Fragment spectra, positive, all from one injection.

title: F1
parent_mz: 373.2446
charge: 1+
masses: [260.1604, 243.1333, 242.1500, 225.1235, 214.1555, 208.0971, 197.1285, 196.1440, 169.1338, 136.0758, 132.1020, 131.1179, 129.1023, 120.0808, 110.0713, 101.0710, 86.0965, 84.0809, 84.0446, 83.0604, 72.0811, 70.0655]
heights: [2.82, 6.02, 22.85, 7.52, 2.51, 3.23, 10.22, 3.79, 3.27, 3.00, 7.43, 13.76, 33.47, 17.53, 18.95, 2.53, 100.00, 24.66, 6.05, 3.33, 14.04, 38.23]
ann: [null, "C11H19N2O4+ (loss of C6H14N2O)", "C11H20N3O3+ (loss of C6H13NO2)", "C11H17N2O3+ (loss of C6H16N2O2)", null, null, "C10H17N2O2+ (loss of C7H16N2O3)", null, null, null, "C6H14NO2+", "C6H15N2O+", "C6H13N2O+", "C8H10N+", "C5H8N3+", null, "C5H12N+", "C5H10N+", "C4H6NO+", null, "C4H10N+", "C4H8N+"]
Interpretation: [M+H]+ of C17H32N4O5; a weak lead is Gln-Leu-Ile, CCC(C)C(NC(=O)C(CC(C)C)NC(=O)C(N)CCC(N)=O)C(=O)O or something close to it. (p = 0.51). It comes off at 2.6 min.

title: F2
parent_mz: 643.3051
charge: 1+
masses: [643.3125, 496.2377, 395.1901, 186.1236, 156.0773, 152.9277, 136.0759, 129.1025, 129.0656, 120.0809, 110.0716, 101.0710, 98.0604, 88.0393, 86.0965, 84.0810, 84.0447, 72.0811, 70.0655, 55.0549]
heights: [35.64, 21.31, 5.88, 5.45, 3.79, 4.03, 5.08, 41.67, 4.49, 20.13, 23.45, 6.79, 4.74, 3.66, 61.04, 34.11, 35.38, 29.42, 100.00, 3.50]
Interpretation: Low-mass fragments fit 136.0759 C8H10NO+, 129.1025 C6H13N2O+, 120.0809 C8H10N+, 110.0716 C5H8N3+, 101.0710 C4H9N2O+, 86.0965 C5H12N+, 84.0810 C5H10N+, 84.0447 C4H6NO+, 72.0811 C4H10N+, 70.0655 C4H8N+. It comes off at 2.6 min.

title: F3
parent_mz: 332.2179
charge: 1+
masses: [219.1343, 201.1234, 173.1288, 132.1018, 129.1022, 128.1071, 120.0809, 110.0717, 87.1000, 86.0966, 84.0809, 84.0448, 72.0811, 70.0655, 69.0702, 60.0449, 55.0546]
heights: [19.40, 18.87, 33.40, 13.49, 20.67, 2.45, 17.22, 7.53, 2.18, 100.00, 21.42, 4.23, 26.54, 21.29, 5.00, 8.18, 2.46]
ann: ["C9H19N2O4+ (loss of C6H11NO)", "C9H17N2O3+ (loss of C6H13NO2)", "C8H17N2O2+ (loss of C7H13NO3)", "C6H14NO2+", "C6H13N2O+", null, "C8H10N+", "C5H8N3+", null, "C5H12N+", "C5H10N+", "C4H6NO+", "C4H10N+", "C4H8N+", "C5H9+", "C2H6NO+", null]
Interpretation: [M+H]+ of C15H29N3O5; a weak lead is Leu-Ser-Ile, CCC(C)C(NC(=O)C(CO)NC(=O)C(N)CC(C)C)C(=O)O or something close to it. (p = 0.50). It comes off at 2.7 min.
Structure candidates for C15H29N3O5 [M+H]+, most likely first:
- Ile-Ser-Ile, CCC(C)C(N)C(=O)NC(CO)C(=O)NC(C(=O)O)C(C)CC, p=0.11
- Leu-Ser-Leu, CC(C)CC(N)C(=O)NC(CO)C(=O)NC(CC(C)C)C(=O)O, p=0.06
- Ile-Ser-Leu, CCC(C)C(N)C(=O)NC(CO)C(=O)NC(CC(C)C)C(=O)O, p=0.04
- Leu-Ser-Ile, CCC(C)C(NC(=O)C(CO)NC(=O)C(N)CC(C)C)C(=O)O, p=0.04
- other, p=0.75

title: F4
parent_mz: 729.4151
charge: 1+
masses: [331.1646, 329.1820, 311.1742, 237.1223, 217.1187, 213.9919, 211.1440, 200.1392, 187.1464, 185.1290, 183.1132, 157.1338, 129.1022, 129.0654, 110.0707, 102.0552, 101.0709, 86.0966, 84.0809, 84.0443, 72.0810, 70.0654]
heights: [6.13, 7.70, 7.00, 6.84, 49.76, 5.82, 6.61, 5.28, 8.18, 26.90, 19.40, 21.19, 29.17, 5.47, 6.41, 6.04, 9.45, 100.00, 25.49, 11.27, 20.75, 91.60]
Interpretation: Low-mass fragments fit 157.1338 C8H17N2O+, 129.1022 C6H13N2O+, 129.0654 C5H9N2O2+, 110.0707 C5H8N3+, 102.0552 C4H8NO2+, 101.0709 C4H9N2O+, 86.0966 C5H12N+, 84.0809 C5H10N+, 84.0443 C4H6NO+, 72.0810 C4H10N+, 70.0654 C4H8N+. It comes off at 2.7 min.

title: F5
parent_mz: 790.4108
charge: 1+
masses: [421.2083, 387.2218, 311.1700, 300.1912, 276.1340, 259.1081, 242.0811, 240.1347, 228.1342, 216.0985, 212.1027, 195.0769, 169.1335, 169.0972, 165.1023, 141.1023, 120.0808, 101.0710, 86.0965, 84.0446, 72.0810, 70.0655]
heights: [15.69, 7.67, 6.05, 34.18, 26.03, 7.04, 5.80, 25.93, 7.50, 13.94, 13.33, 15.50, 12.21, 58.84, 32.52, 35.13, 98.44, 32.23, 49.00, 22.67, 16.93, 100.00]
ann: [null, null, "C13H27O8+", "C14H26N3O4+", "C14H18N3O3+", "C14H15N2O3+", "C14H12NO3+", "C11H18N3O3+", "C10H18N3O3+", null, "C9H14N3O3+", "C9H11N2O3+", "C9H17N2O+", "C8H13N2O2+", "C9H13N2O+", "C7H13N2O+", "C8H10N+", "C4H9N2O+", "C5H12N+", "C4H6NO+", "C4H10N+", "C4H8N+"]
Interpretation: Ion formula probably C36H56N9O11+. (p = 0.68). It comes off at 2.7 min.
Structure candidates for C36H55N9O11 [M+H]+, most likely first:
- CC(C)CC(NC(=O)C(C)NC(=O)C1CCCN1C(=O)C(CO)NC(=O)C(CCC(N)=O)NC(=O)C(CCC(N)=O)NC(=O)C(N)Cc1ccccc1)C(=O)O (in silico), p=0.11
- other, p=0.89

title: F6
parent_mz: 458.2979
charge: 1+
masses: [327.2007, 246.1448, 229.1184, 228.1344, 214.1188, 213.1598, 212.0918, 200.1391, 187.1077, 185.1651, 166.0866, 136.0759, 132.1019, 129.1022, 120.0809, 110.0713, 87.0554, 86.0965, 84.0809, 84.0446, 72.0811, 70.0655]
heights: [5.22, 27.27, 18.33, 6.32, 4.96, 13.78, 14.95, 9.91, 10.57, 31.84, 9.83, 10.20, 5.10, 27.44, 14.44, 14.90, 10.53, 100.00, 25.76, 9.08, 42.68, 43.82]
ann: [null, "C10H20N3O4+", "C10H17N2O4+", "C10H18N3O3+", "C9H16N3O3+", "C11H21N2O2+", "C10H14NO4+", "C9H18N3O2+", "C8H15N2O3+", "C10H21N2O+", "C9H12NO2+", "C8H10NO+", "C6H14NO2+", "C6H13N2O+", "C8H10N+", "C5H8N3+", "C3H7N2O+", "C5H12N+", "C5H10N+", "C4H6NO+", "C4H10N+", "C4H8N+"]
Interpretation: Ion C21H40N5O6+, likely [M+H]+ of C21H39N5O6; structure open. Class: Polypeptides. (p = 0.88). It comes off at 2.7 min.

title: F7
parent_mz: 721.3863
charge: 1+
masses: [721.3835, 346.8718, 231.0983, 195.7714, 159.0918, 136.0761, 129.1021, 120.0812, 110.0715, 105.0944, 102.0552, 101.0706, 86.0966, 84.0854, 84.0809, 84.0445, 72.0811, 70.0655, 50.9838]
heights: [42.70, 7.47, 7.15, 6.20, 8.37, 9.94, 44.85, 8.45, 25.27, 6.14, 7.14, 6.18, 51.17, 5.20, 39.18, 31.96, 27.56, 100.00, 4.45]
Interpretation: Formula candidates: C32H57N4O14+ (score 0.17, explains 84%). Low-mass fragments fit 159.0918 C10H11N2+, 136.0761 C8H10NO+, 120.0812 C8H10N+, 110.0715 C5H8N3+, 102.0552 C4H8NO2+, 101.0706 C4H9N2O+, 86.0966 C5H12N+, 84.0809 C5H10N+, 84.0445 C4H6NO+, 72.0811 C4H10N+, 70.0655 C4H8N+. It comes off at 2.7 min.

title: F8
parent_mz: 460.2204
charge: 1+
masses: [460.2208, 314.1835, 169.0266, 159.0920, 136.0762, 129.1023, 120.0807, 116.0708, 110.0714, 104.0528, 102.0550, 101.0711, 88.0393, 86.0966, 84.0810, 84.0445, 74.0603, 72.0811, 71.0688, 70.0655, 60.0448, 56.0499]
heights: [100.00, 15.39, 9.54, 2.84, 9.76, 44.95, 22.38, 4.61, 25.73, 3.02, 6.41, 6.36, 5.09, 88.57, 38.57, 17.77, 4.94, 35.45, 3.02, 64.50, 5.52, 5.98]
ann: ["C25H31N3NaO4+ precursor", "C16H25N3NaO2+ (loss of C9H6O2)", "C9H6NaO2+", null, "C8H10NO+", "C6H13N2O+", "C8H10N+", "C5H10NO2+", "C5H8N3+", null, "C4H8NO2+", "C4H9N2O+", "C3H6NO2+", "C5H12N+", "C5H10N+", "C4H6NO+", "C3H8NO+", "C4H10N+", null, "C4H8N+", "C2H6NO+", "C3H6N+"]
Interpretation: Ion C25H31N3NaO4+, likely [M+Na]+ of C25H31N3O4; structure open. (p = 0.76). It comes off at 2.7 min.
Structure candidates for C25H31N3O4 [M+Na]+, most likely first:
- Dicoumaroyl Spermidine, O=C(C=Cc1ccc(O)cc1)NCCCCNCCCNC(=O)C=Cc1ccc(O)cc1, p=0.14
- O=C1CC(c2ccc(O)cc2)NCCCN(C(=O)C=Cc2ccc(O)cc2)CCCCN1, p=0.13
- Lunarine, O=C1CCC23C=CC(=O)NCCCCNCCCNC(=O)C=Cc4ccc(c2c4)OC3C1, p=0.08
- other, p=0.65

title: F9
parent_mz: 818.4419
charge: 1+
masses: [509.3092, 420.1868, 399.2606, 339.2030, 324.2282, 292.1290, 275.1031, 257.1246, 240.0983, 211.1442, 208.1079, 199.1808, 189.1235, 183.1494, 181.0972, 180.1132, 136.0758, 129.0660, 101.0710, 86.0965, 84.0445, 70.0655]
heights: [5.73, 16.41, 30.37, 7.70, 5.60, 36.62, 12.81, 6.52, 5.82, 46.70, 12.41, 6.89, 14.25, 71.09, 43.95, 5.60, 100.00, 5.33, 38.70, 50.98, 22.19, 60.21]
ann: [null, null, null, null, "C17H30N3O3+", "C14H18N3O4+", null, "C10H17N4O4+", "C10H14N3O4+", "C11H19N2O2+", "C10H14N3O2+", "C11H23N2O+", "C8H17N2O3+", "C10H19N2O+", "C9H13N2O2+", "C9H14N3O+", "C8H10NO+", "C5H9N2O2+", "C4H9N2O+", "C5H12N+", "C4H6NO+", "C4H8N+"]
Interpretation: Ion formula probably C38H60N9O11+. (p = 0.55). It comes off at 2.7 min.

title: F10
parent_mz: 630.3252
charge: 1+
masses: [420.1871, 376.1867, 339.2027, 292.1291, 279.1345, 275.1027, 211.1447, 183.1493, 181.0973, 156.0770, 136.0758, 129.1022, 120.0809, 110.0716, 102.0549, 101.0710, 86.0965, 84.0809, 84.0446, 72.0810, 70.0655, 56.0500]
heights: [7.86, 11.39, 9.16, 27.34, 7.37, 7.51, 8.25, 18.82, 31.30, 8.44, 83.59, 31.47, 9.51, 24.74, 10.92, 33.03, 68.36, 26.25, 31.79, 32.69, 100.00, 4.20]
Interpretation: Low-mass fragments fit 156.0770 C6H10N3O2+, 136.0758 C8H10NO+, 129.1022 C6H13N2O+, 120.0809 C8H10N+, 110.0716 C5H8N3+, 102.0549 C4H8NO2+, 101.0710 C4H9N2O+, 86.0965 C5H12N+, 84.0809 C5H10N+, 84.0446 C4H6NO+, 72.0810 C4H10N+, 70.0655 C4H8N+. It comes off at 2.7 min.

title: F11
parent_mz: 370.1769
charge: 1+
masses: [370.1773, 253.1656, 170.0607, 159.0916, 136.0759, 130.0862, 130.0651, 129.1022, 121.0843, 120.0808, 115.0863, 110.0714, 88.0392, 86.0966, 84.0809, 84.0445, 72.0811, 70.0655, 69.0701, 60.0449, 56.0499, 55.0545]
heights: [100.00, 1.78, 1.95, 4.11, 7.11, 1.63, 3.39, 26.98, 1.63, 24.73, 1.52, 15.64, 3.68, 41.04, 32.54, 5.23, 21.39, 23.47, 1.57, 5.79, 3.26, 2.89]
ann: ["C20H24N3O4+ precursor", null, "C11H8NO+", "C10H11N2+", "C8H10NO+", null, "C9H8N+", "C6H13N2O+", null, "C8H10N+", null, "C5H8N3+", "C3H6NO2+", "C5H12N+", "C5H10N+", "C4H6NO+", "C4H10N+", "C4H8N+", null, "C2H6NO+", "C3H6N+", "C4H7+"]
Interpretation: Ion formula probably C20H24N3O4+. This ion alone may not settle the call. (p = 0.85). It comes off at 2.8 min.

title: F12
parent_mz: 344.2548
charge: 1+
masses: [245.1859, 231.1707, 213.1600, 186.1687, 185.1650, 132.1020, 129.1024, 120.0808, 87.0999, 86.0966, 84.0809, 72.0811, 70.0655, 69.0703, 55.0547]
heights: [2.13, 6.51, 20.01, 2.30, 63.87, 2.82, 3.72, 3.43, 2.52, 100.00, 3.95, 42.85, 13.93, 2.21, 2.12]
ann: [null, "C11H23N2O3+ (loss of C6H11NO)", "C11H21N2O2+ (loss of C6H13NO2)", null, "C10H21N2O+ (loss of C7H13NO3)", null, null, null, null, "C5H12N+", null, "C4H10N+", "C4H8N+", null, null]
Interpretation: [M+H]+ of C17H33N3O4; a weak lead is Val-Leu-Ile, CCC(C)C(NC(=O)C(CC(C)C)NC(=O)C(N)C(C)C)C(=O)O or something close to it. Class: Polypeptides. (p = 0.52). It comes off at 2.8 min.
Structure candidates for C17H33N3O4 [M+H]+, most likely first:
- Val-Ile-Ile, CCC(C)C(NC(=O)C(NC(=O)C(N)C(C)C)C(C)CC)C(=O)O, p=0.06
- Val-Ile-Leu, CCC(C)C(NC(=O)C(N)C(C)C)C(=O)NC(CC(C)C)C(=O)O, p=0.04
- Val-Leu-Ile, CCC(C)C(NC(=O)C(CC(C)C)NC(=O)C(N)C(C)C)C(=O)O, p=0.03
- other, p=0.87

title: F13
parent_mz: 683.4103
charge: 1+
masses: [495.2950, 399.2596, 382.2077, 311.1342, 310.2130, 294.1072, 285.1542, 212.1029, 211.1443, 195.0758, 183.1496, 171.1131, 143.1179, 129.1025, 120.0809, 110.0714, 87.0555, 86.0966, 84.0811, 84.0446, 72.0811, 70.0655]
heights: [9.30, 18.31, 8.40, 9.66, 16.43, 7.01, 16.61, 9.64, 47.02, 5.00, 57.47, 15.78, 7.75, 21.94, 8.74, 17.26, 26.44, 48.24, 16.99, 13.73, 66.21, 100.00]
ann: [null, null, null, null, "C16H28N3O3+", null, "C11H25O8+", "C9H14N3O3+", "C11H19N2O2+", "C9H11N2O3+", "C10H19N2O+", "C8H15N2O2+", "C7H15N2O+", "C6H13N2O+", "C8H10N+", "C5H8N3+", "C3H7N2O+", "C5H12N+", "C5H10N+", "C4H6NO+", "C4H10N+", "C4H8N+"]
Interpretation: Ion formula probably C31H55N8O9+. (p = 0.69). It comes off at 2.8 min.

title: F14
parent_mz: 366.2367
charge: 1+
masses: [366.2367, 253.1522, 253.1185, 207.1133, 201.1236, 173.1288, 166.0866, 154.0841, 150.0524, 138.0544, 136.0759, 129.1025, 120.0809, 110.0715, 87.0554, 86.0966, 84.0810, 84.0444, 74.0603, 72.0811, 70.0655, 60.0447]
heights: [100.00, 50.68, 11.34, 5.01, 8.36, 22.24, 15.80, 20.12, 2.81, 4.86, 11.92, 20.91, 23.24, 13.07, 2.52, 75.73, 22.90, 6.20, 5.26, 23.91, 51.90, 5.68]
ann: ["C17H33N3NaO4+ precursor", "C11H22N2NaO3+ (loss of C6H11NO)", null, null, "C9H17N2O3+ (loss of C8H16NNaO)", "C8H17N2O2+ (loss of C9H16NNaO2)", "C9H12NO2+", "C6H13NNaO2+", null, "C7H8NO2+", "C8H10NO+", "C6H13N2O+", "C8H10N+", "C5H8N3+", null, "C5H12N+", "C5H10N+", "C4H6NO+", "C3H8NO+", "C4H10N+", "C4H8N+", "C2H6NO+"]
Interpretation: Ion C17H33N3NaO4+, likely [M+Na]+ of C17H33N3O4; structure open. (p = 0.72). It comes off at 2.8 min.

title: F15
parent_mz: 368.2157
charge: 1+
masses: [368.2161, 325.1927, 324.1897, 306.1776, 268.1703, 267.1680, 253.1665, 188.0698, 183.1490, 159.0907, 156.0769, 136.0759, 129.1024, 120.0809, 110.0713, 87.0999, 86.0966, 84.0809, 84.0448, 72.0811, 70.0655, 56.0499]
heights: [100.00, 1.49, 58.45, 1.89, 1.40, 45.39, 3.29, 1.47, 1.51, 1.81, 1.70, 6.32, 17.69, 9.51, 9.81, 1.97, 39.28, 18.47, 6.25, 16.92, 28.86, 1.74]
ann: ["C16H31N3NaO5+ precursor", null, "C14H27N3NaO4+ (loss of C2H4O)", null, null, "C12H24N2NaO3+ (loss of C4H7NO2)", null, null, null, null, null, "C8H10NO+", "C6H13N2O+", "C8H10N+", "C5H8N3+", null, "C5H12N+", "C5H10N+", "C4H6NO+", "C4H10N+", "C4H8N+", null]
Interpretation: Ion C16H31N3NaO5+, likely [M+Na]+ of C16H31N3O5; structure open. (p = 0.90). It comes off at 2.8 min.

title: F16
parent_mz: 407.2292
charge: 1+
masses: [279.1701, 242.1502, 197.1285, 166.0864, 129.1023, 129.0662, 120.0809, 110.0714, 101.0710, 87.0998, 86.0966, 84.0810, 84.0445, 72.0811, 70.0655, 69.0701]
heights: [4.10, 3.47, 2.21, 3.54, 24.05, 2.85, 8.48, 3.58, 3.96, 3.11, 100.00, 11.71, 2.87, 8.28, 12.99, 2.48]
ann: ["C15H23N2O3+ (loss of C5H8N2O2)", null, null, null, "C6H13N2O+", null, "C8H10N+", null, null, null, "C5H12N+", "C5H10N+", null, "C4H10N+", "C4H8N+", null]
Interpretation: [M+H]+ of C20H30N4O5; a weak lead is Leu-Gln-Phe, CC(C)CC(N)C(=O)NC(CCC(N)=O)C(=O)NC(Cc1ccccc1)C(=O)O or something close to it. Class: Polypeptides. (p = 0.52). It comes off at 2.9 min.
Structure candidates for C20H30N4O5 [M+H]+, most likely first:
- Gln-Ile-Phe, CCC(C)C(NC(=O)C(N)CCC(N)=O)C(=O)NC(Cc1ccccc1)C(=O)O, p=0.08
- Leu-Gln-Phe, CC(C)CC(N)C(=O)NC(CCC(N)=O)C(=O)NC(Cc1ccccc1)C(=O)O, p=0.05
- Ile-Gln-Phe, CCC(C)C(N)C(=O)NC(CCC(N)=O)C(=O)NC(Cc1ccccc1)C(=O)O, p=0.04
- other, p=0.83

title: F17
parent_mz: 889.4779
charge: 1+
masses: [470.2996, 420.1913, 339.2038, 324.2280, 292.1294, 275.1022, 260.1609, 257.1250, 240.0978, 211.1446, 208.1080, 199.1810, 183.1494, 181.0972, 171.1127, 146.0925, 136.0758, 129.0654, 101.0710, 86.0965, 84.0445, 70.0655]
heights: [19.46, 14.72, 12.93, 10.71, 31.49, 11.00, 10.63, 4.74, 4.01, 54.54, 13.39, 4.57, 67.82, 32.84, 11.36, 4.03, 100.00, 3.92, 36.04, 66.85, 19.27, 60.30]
ann: [null, null, null, "C17H30N3O3+", "C14H18N3O4+", "C14H15N2O4+", null, null, "C10H14N3O4+", "C11H19N2O2+", "C10H14N3O2+", "C11H23N2O+", "C10H19N2O+", "C9H13N2O2+", "C8H15N2O2+", "C5H12N3O2+", "C8H10NO+", null, "C4H9N2O+", "C5H12N+", "C4H6NO+", "C4H8N+"]
Interpretation: Ion C41H65N10O12+, likely [M+H]+ of C41H64N10O12; structure open. Class: Polypeptides. (p = 0.89). It comes off at 2.9 min.

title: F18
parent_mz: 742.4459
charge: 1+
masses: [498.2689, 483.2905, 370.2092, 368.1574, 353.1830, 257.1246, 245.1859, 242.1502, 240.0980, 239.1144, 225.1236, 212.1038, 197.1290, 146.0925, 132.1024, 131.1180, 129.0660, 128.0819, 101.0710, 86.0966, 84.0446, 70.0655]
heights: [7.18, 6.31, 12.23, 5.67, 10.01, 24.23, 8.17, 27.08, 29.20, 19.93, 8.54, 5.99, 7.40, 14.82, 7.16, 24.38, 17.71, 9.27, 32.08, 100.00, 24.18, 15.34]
ann: [null, null, "C16H28N5O5+", "C15H22N5O6+", "C16H25N4O5+", "C10H17N4O4+", "C12H25N2O3+", "C11H20N3O3+", "C10H14N3O4+", "C10H15N4O3+", "C11H17N2O3+", "C9H14N3O3+", "C10H17N2O2+", "C5H12N3O2+", "C6H14NO2+", "C6H15N2O+", "C5H9N2O2+", "C5H10N3O+", "C4H9N2O+", "C5H12N+", "C4H6NO+", "C4H8N+"]
Interpretation: Ion formula probably C38H60N7O8+. A better scan would help confirm this. (p = 0.66). It comes off at 2.9 min.

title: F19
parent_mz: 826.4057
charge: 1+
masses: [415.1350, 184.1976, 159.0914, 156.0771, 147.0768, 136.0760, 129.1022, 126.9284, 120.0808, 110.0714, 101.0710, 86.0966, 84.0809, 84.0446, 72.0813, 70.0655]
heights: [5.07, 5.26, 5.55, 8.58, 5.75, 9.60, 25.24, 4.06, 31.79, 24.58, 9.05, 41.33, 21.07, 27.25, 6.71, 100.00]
ann: [null, null, "C10H11N2+", "C6H10N3O2+", "C5H11N2O3+", "C8H10NO+", "C6H13N2O+", null, "C8H10N+", "C5H8N3+", "C4H9N2O+", "C5H12N+", "C5H10N+", "C4H6NO+", "C4H10N+", "C4H8N+"]
Interpretation: Ion formula probably C37H57N9NaO11+. This ion alone may not settle the call. (p = 0.55). It comes off at 2.9 min.

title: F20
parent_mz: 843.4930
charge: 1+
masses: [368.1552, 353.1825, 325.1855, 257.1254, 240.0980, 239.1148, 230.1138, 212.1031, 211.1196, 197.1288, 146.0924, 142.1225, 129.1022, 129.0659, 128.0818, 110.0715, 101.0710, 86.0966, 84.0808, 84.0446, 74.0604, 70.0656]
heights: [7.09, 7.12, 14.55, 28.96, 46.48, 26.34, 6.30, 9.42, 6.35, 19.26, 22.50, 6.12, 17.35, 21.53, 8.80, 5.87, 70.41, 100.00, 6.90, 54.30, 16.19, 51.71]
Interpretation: Low-mass fragments fit 146.0924 C5H12N3O2+, 129.1022 C6H13N2O+, 129.0659 C5H9N2O2+, 128.0818 C5H10N3O+, 110.0715 C5H8N3+, 101.0710 C4H9N2O+, 86.0966 C5H12N+, 84.0808 C5H10N+, 84.0446 C4H6NO+, 74.0604 C3H8NO+, 70.0656 C4H8N+. It comes off at 2.9 min.

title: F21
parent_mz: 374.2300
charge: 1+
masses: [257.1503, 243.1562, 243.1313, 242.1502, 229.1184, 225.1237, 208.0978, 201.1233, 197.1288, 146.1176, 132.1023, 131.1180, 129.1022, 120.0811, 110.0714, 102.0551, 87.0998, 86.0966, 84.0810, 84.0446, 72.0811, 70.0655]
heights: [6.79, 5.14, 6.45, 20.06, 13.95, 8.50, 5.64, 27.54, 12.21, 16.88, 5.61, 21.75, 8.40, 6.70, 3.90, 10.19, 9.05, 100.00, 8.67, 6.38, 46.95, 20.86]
ann: ["C12H21N2O4+ (loss of C5H11NO2)", null, null, "C11H20N3O3+ (loss of C6H12O3)", "C10H17N2O4+ (loss of C7H15NO2)", "C11H17N2O3+ (loss of C6H15NO3)", null, "C9H17N2O3+ (loss of C8H15NO3)", "C10H17N2O2+ (loss of C7H15NO4)", "C7H16NO2+", "C6H14NO2+", "C6H15N2O+", "C6H13N2O+", "C8H10N+", null, "C4H8NO2+", null, "C5H12N+", "C5H10N+", "C4H6NO+", "C4H10N+", "C4H8N+"]
Interpretation: Ion C17H32N3O6+, likely [M+H]+ of C17H31N3O6; structure open. Class: Polypeptides. A better scan would help confirm this. (p = 0.82). It comes off at 2.9 min.

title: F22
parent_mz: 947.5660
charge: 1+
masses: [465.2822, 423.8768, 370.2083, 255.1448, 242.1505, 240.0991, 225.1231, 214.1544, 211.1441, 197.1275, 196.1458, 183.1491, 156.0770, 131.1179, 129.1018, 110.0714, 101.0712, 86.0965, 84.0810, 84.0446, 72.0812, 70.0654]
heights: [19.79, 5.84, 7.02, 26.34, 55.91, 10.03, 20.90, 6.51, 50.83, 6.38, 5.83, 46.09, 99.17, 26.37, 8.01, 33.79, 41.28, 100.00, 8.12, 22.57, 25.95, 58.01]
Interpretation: Low-mass fragments fit 156.0770 C6H10N3O2+, 131.1179 C6H15N2O+, 110.0714 C5H8N3+, 101.0712 C4H9N2O+, 86.0965 C5H12N+, 84.0810 C5H10N+, 84.0446 C4H6NO+, 72.0812 C4H10N+, 70.0654 C4H8N+. It comes off at 3.0 min.

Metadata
Organism: Mus musculus
Instrument: Q Exactive
Extract: methanol-water (1:1)
Method: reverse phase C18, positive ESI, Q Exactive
Material: stomach
Dataset: ABX 3D Mouse Plates 1-16
